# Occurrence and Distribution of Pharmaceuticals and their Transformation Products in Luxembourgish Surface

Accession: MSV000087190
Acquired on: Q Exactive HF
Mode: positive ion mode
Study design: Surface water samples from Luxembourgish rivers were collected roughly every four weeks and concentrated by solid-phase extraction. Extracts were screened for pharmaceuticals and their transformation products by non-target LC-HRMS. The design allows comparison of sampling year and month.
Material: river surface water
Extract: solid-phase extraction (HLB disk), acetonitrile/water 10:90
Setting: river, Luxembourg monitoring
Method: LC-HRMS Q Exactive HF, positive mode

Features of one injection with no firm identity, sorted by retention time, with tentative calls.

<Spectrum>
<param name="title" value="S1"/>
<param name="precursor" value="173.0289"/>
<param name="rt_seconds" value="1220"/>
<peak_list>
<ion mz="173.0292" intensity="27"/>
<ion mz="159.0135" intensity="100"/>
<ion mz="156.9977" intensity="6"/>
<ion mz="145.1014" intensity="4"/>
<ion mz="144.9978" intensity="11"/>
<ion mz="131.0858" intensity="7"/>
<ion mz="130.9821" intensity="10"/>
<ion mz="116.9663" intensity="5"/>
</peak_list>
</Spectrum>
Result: Neutral losses: C2H4 to 144.9978.

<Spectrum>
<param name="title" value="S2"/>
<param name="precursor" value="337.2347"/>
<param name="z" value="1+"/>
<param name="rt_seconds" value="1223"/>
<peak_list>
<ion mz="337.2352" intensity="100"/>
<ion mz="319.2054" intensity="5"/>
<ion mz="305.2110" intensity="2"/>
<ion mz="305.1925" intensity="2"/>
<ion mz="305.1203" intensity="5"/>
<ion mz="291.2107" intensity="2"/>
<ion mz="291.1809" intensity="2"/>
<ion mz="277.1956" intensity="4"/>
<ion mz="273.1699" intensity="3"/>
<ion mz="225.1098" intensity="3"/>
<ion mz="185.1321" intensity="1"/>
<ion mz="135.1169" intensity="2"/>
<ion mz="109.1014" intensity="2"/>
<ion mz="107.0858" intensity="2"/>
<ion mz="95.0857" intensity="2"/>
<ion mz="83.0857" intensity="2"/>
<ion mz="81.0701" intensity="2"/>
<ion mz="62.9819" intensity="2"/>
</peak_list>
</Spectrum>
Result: Tentative composition C18H34NaO4+. This spectrum alone may not be enough to confirm it.

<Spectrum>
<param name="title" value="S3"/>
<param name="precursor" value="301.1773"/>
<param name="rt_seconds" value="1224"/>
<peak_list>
<ion mz="301.1762" intensity="100" assignment="C17H26NaO3+ (precursor)"/>
<ion mz="283.2069" intensity="8"/>
<ion mz="259.1697" intensity="6" assignment="C17H23O2+ (loss of H3NaO)"/>
<ion mz="255.2106" intensity="12"/>
<ion mz="245.1540" intensity="9" assignment="C16H21O2+ (loss of CH5NaO)"/>
<ion mz="241.1958" intensity="7"/>
<ion mz="231.1382" intensity="19" assignment="C15H19O2+ (loss of C2H7NaO)"/>
<ion mz="219.1382" intensity="19" assignment="C14H19O2+ (loss of C3H7NaO)"/>
<ion mz="205.1227" intensity="38" assignment="C13H17O2+ (loss of C4H9NaO)"/>
<ion mz="173.1328" intensity="6" assignment="C13H17+"/>
<ion mz="147.1170" intensity="6" assignment="C11H15+"/>
<ion mz="133.1015" intensity="5" assignment="C10H13+"/>
<ion mz="121.1015" intensity="6" assignment="C9H13+"/>
<ion mz="109.1014" intensity="6" assignment="C8H13+"/>
<ion mz="107.0858" intensity="5" assignment="C8H11+"/>
<ion mz="95.0858" intensity="8" assignment="C7H11+"/>
<ion mz="83.0858" intensity="6" assignment="C6H11+"/>
<ion mz="57.0702" intensity="11" assignment="C4H9+"/>
</peak_list>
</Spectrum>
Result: Likely formula C17H26O3 ([M+Na]+, ion C17H26NaO3+). A better scan would help confirm this.
Structure candidates for C17H26O3 [M+Na]+, most likely first: Paradol, CCCCCCCC(=O)CCc1ccc(O)c(OC)c1, p=22%; none of these, p=78%

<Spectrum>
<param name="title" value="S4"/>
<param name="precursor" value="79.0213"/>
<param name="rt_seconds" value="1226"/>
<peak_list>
<ion mz="79.0213" intensity="100" assignment="C2H7OS+ (precursor)"/>
<ion mz="63.9979" intensity="66"/>
<ion mz="62.0187" intensity="6"/>
<ion mz="61.0109" intensity="22" assignment="C2H5S+ (loss of H2O)"/>
</peak_list>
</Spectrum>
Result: C2H6OS, seen as [M+H]+; assigned to Dimethyl sulfoxide, C[S+](C)[O-].
Structure candidates for C2H6OS [M+H]+, most likely first: Dimethyl sulfoxide, C[S+](C)[O-], p=90%; none of these, p=10%

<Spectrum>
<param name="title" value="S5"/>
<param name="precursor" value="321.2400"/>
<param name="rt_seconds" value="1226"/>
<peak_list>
<ion mz="321.2421" intensity="100" assignment="C18H34NaO3+ (precursor)"/>
<ion mz="303.2327" intensity="8"/>
<ion mz="289.1472" intensity="8"/>
<ion mz="277.2148" intensity="5" assignment="C16H30NaO2+ (loss of C2H4O)"/>
<ion mz="265.1806" intensity="8"/>
<ion mz="207.2194" intensity="5"/>
<ion mz="179.1434" intensity="49" assignment="C12H19O+"/>
<ion mz="151.1121" intensity="28" assignment="C10H15O+"/>
<ion mz="149.1329" intensity="5" assignment="C11H17+"/>
<ion mz="135.1172" intensity="4" assignment="C10H15+"/>
<ion mz="123.0809" intensity="4" assignment="C8H11O+"/>
<ion mz="121.1015" intensity="6" assignment="C9H13+"/>
<ion mz="109.1016" intensity="5" assignment="C8H13+"/>
<ion mz="97.1015" intensity="5" assignment="C7H13+"/>
<ion mz="95.0857" intensity="8" assignment="C7H11+"/>
<ion mz="83.0858" intensity="4" assignment="C6H11+"/>
<ion mz="81.0702" intensity="5" assignment="C6H9+"/>
<ion mz="69.0701" intensity="4" assignment="C5H9+"/>
</peak_list>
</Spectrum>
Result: Tentative composition C18H34NaO3+. This spectrum alone may not be enough to confirm it.

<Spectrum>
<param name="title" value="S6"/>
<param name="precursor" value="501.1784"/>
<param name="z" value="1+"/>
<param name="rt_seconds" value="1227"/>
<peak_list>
<ion mz="501.1790" intensity="100" assignment="C23H36Cl2NaO6+ (precursor)"/>
<ion mz="483.3454" intensity="1"/>
<ion mz="465.2031" intensity="1" assignment="C23H35ClNaO6+ (loss of HCl)"/>
<ion mz="389.0532" intensity="3" assignment="C15H20Cl2NaO6+"/>
<ion mz="227.0894" intensity="1" assignment="C9H16NaO5+"/>
<ion mz="170.0552" intensity="1"/>
</peak_list>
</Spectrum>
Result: Tentative composition C23H36Cl2NaO6+.

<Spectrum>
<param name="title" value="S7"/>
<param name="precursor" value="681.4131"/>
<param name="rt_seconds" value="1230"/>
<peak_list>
<ion mz="681.4135" intensity="100" assignment="C42H58NaO6+ (precursor)"/>
<ion mz="663.4036" intensity="11" assignment="C42H56NaO5+ (loss of H2O)"/>
<ion mz="621.3926" intensity="33" assignment="C40H54NaO4+ (loss of C2H4O2)"/>
<ion mz="603.3820" intensity="55"/>
<ion mz="589.3508" intensity="8" assignment="C35H50NaO6+ (loss of C7H8)"/>
<ion mz="529.3296" intensity="5" assignment="C33H46NaO4+"/>
<ion mz="527.3141" intensity="47" assignment="C33H44NaO4+"/>
<ion mz="511.3189" intensity="3" assignment="C33H44NaO3+"/>
<ion mz="511.2850" intensity="3" assignment="C34H39O4+"/>
<ion mz="509.3034" intensity="12" assignment="C33H42NaO3+"/>
<ion mz="467.2926" intensity="21" assignment="C31H40NaO2+"/>
<ion mz="449.2821" intensity="21" assignment="C31H38NaO+"/>
<ion mz="435.2512" intensity="4" assignment="C26H36NaO4+"/>
<ion mz="433.2503" intensity="4" assignment="C30H34NaO+"/>
<ion mz="375.2294" intensity="3" assignment="C24H32NaO2+"/>
<ion mz="311.1621" intensity="3" assignment="C18H24NaO3+"/>
<ion mz="177.0890" intensity="3" assignment="C9H14NaO2+"/>
<ion mz="109.1014" intensity="17" assignment="C8H13+"/>
</peak_list>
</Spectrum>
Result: [M+Na]+ of C42H58O6; best candidate, uncertain: Fucoxanthin, CC(=O)OC1CC(C)(C)C(=C=CC(C)=CC=CC(C)=CC=CC=C(C)C=CC=C(C)C(=O)CC23OC2(C)CC(O)CC3(C)C)C(C)(O)C1. Class: Prenol lipids.
Structure candidates for C42H58O6 [M+Na]+, most likely first: Fucoxanthin, CC(=O)OC1CC(C)(C)C(=C=CC(C)=CC=CC(C)=CC=CC=C(C)C=CC=C(C)C(=O)CC23OC2(C)CC(O)CC3(C)C)C(C)(O)C1, p=57%; none of these, p=43%

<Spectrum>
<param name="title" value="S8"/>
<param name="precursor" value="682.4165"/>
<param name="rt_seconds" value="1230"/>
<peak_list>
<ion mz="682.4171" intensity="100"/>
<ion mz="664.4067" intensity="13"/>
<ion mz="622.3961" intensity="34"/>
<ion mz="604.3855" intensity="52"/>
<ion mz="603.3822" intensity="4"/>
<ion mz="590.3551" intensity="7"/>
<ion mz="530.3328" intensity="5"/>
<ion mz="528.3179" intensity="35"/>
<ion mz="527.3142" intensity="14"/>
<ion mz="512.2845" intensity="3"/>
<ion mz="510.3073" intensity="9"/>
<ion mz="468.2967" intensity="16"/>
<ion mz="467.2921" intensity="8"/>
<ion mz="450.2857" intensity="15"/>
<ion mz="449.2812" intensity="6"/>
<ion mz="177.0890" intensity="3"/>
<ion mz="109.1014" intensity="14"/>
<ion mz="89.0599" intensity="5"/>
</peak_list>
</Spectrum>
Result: Ion formula C42H58NaO6+; adduct and structure open. The selected precursor is its M+1 isotope peak.
